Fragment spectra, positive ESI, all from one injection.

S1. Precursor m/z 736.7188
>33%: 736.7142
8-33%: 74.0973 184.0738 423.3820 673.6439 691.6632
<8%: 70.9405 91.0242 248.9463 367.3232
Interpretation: Losses from the precursor: C2H7N to 691.6632. By mass alone: 74.0973 C4H12N+. Eluted at 1315 s.

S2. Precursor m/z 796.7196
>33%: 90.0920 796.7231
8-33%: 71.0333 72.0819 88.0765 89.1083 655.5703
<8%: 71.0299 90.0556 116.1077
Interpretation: By mass alone: 90.0920 C4H12NO+, 89.1083 C4H13N2+, 88.0765 C4H10NO+, 72.0819 C4H10N+. Eluted at 1318 s.

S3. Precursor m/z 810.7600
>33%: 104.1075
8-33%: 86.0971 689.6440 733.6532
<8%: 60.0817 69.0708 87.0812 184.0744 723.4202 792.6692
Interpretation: By mass alone: 104.1075 C5H14NO+, 86.0971 C5H12N+. Often a marker: 104.1075 (choline); isomers are possible. Eluted at 1318 s.

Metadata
Species: Mus musculus
Acquired on: Q Exactive
Material: whole brain
Genotype: wild type
Extract: chloroform lipid extract, 3x diluted
Title: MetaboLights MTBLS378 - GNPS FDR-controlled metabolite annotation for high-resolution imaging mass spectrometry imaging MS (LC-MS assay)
